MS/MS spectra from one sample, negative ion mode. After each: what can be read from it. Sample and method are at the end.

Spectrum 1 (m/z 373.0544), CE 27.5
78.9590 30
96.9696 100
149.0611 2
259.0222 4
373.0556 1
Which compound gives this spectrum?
Likely formula C11H19O12P ([M-H]-, ion C11H18O12P-). Confidence 0.85.
Assigned peaks: m/z 78.9590 O3P-; m/z 96.9696 H2O4P-; m/z 373.0556 C11H18O12P- precursor

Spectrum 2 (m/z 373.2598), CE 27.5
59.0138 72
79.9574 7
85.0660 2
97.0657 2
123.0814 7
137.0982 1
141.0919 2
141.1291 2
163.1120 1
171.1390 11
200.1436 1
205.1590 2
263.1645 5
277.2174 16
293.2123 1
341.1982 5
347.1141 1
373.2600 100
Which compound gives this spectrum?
Likely formula C20H38O6 ([M-H]-, ion C20H37O6-). Confidence 0.82.
Assigned peaks: m/z 59.0138 C2H3O2-; m/z 123.0814 C8H11O-; m/z 171.1390 C10H19O2-; m/z 277.2174 C18H29O2- (loss of C2H8O4); m/z 373.2600 C20H37O6- precursor

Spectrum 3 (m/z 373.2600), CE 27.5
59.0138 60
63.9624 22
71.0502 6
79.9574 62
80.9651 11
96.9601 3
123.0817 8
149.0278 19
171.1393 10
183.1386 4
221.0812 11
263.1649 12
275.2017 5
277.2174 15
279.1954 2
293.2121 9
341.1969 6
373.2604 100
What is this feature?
Ion formula probably C20H37O6-.

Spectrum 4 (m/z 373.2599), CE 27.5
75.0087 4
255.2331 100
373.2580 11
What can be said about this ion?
Likely formula C20H38O6 ([M-H]-, ion C20H37O6-). Confidence 0.77.
Assigned peaks: m/z 255.2331 C16H31O2-; m/z 373.2580 C20H37O6- precursor

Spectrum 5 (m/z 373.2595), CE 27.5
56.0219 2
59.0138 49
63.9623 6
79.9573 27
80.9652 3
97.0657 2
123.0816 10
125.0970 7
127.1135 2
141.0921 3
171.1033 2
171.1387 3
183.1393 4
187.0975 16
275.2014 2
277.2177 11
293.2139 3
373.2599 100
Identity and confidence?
Ion formula probably C20H37O6-. Confidence 0.64.
Assigned peaks: m/z 59.0138 C2H3O2-; m/z 123.0816 C8H11O-; m/z 125.0970 C8H13O-; m/z 127.1135 C8H15O-; m/z 141.0921 C8H13O2-; m/z 171.1387 C10H19O2-; m/z 183.1393 C11H19O2-; m/z 187.0975 C9H15O4-; m/z 275.2014 C18H27O2- (loss of C2H10O4); m/z 277.2177 C18H29O2- (loss of C2H8O4); m/z 373.2599 C20H37O6- precursor

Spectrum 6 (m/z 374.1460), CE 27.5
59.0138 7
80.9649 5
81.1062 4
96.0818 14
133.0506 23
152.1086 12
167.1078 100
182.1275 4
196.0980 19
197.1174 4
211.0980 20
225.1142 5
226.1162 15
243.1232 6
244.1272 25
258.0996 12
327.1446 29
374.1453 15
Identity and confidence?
Small ions: 152.1086 C9H14NO-, 96.0818 C6H10N-, 59.0138 C2H3O2-.

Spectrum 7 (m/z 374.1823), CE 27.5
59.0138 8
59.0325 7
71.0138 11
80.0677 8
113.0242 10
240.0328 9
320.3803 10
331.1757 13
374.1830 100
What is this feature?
Ion formula probably C17H28NO8-. Confidence 0.73.
Assigned peaks: m/z 59.0138 C2H3O2-; m/z 71.0138 C3H3O2-; m/z 113.0242 C5H5O3-; m/z 331.1757 C16H27O7- (loss of HNCO); m/z 374.1830 C17H28NO8- precursor

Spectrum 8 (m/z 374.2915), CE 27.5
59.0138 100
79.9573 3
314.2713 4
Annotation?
Likely formula C20H41NO5 ([M-H]-, ion C20H40NO5-). Confidence 0.73.
Assigned peaks: m/z 59.0138 C2H3O2-

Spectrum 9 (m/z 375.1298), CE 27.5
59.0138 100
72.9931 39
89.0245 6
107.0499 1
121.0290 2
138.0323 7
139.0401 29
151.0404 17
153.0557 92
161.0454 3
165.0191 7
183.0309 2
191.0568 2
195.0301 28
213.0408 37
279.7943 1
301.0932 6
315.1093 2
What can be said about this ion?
Likely formula C14H20O8 ([M+CH3COO]-, ion C16H23O10-). Class: Organooxygen compounds. Confidence 0.91.
Assigned peaks: m/z 59.0138 C2H3O2-; m/z 72.9931 C2HO3-; m/z 89.0245 C3H5O3-; m/z 139.0401 C7H7O3-; m/z 151.0404 C8H7O3-; m/z 153.0557 C8H9O3-; m/z 165.0191 C8H5O4-; m/z 195.0301 C9H7O5-; m/z 213.0408 C9H9O6-; m/z 301.0932 C13H17O8- (loss of C3H6O2)
Structure candidates for C14H20O8 [M+CH3COO]-, most likely first: 0.30 vanilloloside, COc1cc(CO)ccc1OC1OC(CO)C(O)C(O)C1O; 0.04 2-(2,6-dimethoxyphenoxy)-6-(hydroxymethyl)oxane-3,4,5-triol, COc1cccc(OC)c1OC1OC(CO)C(O)C(O)C1O; 0.66 none of these

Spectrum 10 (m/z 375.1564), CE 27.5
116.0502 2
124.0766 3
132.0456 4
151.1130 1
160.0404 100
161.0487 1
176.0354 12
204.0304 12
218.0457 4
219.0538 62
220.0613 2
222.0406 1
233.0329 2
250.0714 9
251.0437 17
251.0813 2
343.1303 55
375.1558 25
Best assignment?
Likely formula C19H24N2O6 ([M-H]-, ion C19H23N2O6-). Confidence 0.75.
Assigned peaks: m/z 132.0456 C8H6NO-; m/z 160.0404 C9H6NO2-; m/z 176.0354 C9H6NO3-; m/z 204.0304 C10H6NO4-; m/z 219.0538 C11H9NO4-•; m/z 250.0714 C12H12NO5-; m/z 251.0437 C11H9NO6-•; m/z 343.1303 C18H19N2O5- (loss of CH4O); m/z 375.1558 C19H23N2O6- precursor

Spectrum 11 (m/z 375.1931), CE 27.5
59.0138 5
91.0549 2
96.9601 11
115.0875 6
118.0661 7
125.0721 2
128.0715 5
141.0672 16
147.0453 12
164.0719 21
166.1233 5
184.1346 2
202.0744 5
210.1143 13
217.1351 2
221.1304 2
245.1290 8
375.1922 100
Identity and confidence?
Ion formula probably C20H27N2O5-. Class: Carboxylic acids and derivatives. Confidence 0.67.
Assigned peaks: m/z 59.0138 C2H3O2-; m/z 91.0549 C7H7-; m/z 115.0875 C5H11N2O-; m/z 118.0661 C8H8N-; m/z 125.0721 C6H9N2O-; m/z 128.0715 C6H10NO2-; m/z 141.0672 C6H9N2O2-; m/z 147.0453 C9H7O2-; m/z 164.0719 C9H10NO2-; m/z 166.1233 C10H16NO-; m/z 184.1346 C10H18NO2-; m/z 202.0744 C11H10N2O2-•; m/z 210.1143 C11H16NO3-; m/z 217.1351 C13H17N2O-; m/z 221.1304 C12H17N2O2-; m/z 245.1290 C14H17N2O2-; m/z 375.1922 C20H27N2O5- precursor
Structure candidates for C20H28N2O5 [M-H]-, most likely first: 0.15 CC(C)(C)OC(=O)N1CCC(C(=O)NC(Cc2ccccc2)C(=O)O)CC1; 0.08 CC(=O)CCC(=O)NC(CC(C)C)C(=O)NC(Cc1ccccc1)C(=O)O; 0.05 CC(C)CC(=O)C(=O)NC(C(=O)NC(Cc1ccccc1)C(=O)O)C(C)C (in silico); 0.03 CCC(C)C(=O)C(=O)NC(C(=O)NC(Cc1ccccc1)C(=O)O)C(C)C (in silico); 0.69 none of these

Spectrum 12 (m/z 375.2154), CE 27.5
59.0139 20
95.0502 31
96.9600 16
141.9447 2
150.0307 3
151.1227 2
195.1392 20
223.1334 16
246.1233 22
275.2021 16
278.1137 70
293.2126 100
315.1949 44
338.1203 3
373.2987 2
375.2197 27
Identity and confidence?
Neutral losses: C2H4O2 to 315.1949. Small ions: 95.0502 C6H7O-, 59.0139 C2H3O2-.

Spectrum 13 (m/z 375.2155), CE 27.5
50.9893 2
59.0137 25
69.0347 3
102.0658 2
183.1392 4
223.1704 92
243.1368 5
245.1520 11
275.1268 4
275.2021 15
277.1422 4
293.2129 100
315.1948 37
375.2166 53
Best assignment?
Neutral losses: C2H4O2 to 315.1948. Small ions: 59.0137 C2H3O2-.

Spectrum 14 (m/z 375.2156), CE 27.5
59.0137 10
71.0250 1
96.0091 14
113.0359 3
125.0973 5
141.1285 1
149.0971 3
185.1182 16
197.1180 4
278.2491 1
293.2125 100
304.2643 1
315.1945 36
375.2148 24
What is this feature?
Neutral losses: C2H4O2 to 315.1945. Small ions: 96.0091 C4H2NO2-, 59.0137 C2H3O2-.

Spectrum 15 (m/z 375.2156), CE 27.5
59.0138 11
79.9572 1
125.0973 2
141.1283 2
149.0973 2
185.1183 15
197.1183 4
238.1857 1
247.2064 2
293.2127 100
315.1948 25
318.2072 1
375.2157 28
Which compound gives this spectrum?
Neutral losses: C2H4O2 to 315.1948. Small ions: 59.0138 C2H3O2-.

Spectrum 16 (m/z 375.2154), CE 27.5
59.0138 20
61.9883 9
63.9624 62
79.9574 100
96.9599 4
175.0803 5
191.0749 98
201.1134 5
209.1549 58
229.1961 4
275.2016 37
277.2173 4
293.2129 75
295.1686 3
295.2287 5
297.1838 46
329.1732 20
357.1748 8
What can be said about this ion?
Neutral losses: C2H6O to 329.1732. Small ions: 59.0138 C2H3O2-.

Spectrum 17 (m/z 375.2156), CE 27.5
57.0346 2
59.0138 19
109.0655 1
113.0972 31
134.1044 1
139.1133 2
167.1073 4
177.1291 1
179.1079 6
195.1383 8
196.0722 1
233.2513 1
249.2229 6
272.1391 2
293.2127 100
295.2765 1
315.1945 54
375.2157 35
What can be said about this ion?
Neutral losses: C2H4O2 to 315.1945. Small ions: 113.0972 C7H13O-, 59.0138 C2H3O2-.

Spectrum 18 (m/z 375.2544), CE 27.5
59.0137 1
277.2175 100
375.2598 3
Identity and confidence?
Likely formula C23H36O4 ([M-H]-, ion C23H35O4-). Confidence 0.72.
Assigned peaks: m/z 277.2175 C18H29O2- (loss of C5H6O2)

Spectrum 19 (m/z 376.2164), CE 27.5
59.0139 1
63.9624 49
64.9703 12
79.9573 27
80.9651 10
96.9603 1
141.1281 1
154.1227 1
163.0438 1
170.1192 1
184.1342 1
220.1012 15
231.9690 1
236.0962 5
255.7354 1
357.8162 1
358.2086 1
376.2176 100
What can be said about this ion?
Ion formula probably C18H34NO5S-. Confidence 0.73.
Assigned peaks: m/z 64.9703 HO2S-; m/z 80.9651 HO3S-; m/z 220.1012 C9H18NO3S-; m/z 236.0962 C9H18NO4S-; m/z 376.2176 C18H34NO5S- precursor

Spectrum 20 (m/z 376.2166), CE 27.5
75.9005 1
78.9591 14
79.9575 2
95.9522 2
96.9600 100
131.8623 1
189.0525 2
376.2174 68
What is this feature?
Tentative formulas, best first: C18H34NO5S- (63% of fragment height).

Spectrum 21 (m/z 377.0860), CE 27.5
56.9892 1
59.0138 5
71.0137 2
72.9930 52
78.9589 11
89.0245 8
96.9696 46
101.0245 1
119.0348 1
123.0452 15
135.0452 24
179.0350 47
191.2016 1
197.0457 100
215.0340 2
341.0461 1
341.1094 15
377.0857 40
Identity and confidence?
Tentative formulas, best first: C11H22O12P- (83% of fragment height). Top candidate: [M-H]- of C11H23O12P. Under C11H22O12P-: fragments: 197.0457 C9H9O5-, 179.0350 C9H7O4-, 135.0452 C8H7O2-, 123.0452 C7H7O2-, 96.9696 H2O4P-, 89.0245 C3H5O3-, 78.9589 O3P-, 72.9930 C2HO3-, 59.0138 C2H3O2-.

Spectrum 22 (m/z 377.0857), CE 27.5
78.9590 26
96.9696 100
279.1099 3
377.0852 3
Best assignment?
Ion formula probably C11H22O12P-. Class: Organooxygen compounds. Confidence 0.57.
Assigned peaks: m/z 78.9590 O3P-; m/z 96.9696 H2O4P-; m/z 377.0852 C11H22O12P- precursor
Structure candidates for C11H23O12P [M-H]-, most likely first: 0.07 alpha-Rhap-(1->4)-ribitol-5-phosphate, CC1OC(OC(COP(=O)(O)O)C(O)C(O)CO)C(O)C(O)C1O; 0.03 O=P(O)(O)OCC(O)C(O)C(O)CC1OC(CO)C(O)C(O)C1O (in silico); 0.90 none of these

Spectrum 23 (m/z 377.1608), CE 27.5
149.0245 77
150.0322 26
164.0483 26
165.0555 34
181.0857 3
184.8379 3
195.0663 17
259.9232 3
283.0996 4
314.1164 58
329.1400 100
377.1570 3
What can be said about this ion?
Tentatively 4,7,9,9'-Tetrahydroxy-3,3'-dimethoxy-8-O-4'-neolignan, COc1cc(C(O)C(CO)Oc2ccc(CCCO)cc2OC)ccc1O (C20H26O7, [M-H]-). Confidence 0.64.
Assigned peaks: m/z 149.0245 C8H5O3-; m/z 150.0322 C8H6O3-•; m/z 164.0483 C9H8O3-•; m/z 165.0555 C9H9O3-; m/z 195.0663 C10H11O4-; m/z 314.1164 C18H18O5-•; m/z 329.1400 C19H21O5- (loss of CH4O2); m/z 377.1570 C20H25O7- precursor
Structure candidates for C20H26O7 [M-H]-, most likely first: 0.64 4,7,9,9'-Tetrahydroxy-3,3'-dimethoxy-8-O-4'-neolignan, COc1cc(C(O)C(CO)Oc2ccc(CCCO)cc2OC)ccc1O; 0.03 COc1cc(CCCO)ccc1Oc1cc(C(O)CCO)cc(OC)c1O; 0.33 none of these

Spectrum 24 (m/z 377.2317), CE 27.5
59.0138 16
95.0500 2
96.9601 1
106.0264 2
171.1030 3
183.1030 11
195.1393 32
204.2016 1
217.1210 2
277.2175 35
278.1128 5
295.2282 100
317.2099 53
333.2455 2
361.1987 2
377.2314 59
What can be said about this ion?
Neutral losses: C2H4O2 to 317.2099. Small ions: 59.0138 C2H3O2-.

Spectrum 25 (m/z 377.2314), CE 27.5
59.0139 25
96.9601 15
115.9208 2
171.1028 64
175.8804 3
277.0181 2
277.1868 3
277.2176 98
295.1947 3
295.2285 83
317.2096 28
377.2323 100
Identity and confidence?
Neutral losses: C2H4O2 to 317.2096. Small ions: 171.1028 C9H15O3-, 59.0139 C2H3O2-.

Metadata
Organism listed for the study: Coptis chinensis
Mass spectrometer: Q Exactive
Title: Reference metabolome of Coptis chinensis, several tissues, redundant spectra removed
